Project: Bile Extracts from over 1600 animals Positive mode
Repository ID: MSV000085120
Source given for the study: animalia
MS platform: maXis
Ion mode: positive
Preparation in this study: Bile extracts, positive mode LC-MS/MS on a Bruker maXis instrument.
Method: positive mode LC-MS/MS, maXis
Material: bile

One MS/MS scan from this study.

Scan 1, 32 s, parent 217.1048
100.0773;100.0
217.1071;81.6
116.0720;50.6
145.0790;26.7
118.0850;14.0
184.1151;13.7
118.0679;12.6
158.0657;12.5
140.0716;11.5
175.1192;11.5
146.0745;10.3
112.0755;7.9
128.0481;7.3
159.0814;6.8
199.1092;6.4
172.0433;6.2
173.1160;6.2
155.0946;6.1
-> Low-mass fragments fit 140.0716 C7H10NO2+. No formula scored well. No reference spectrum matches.
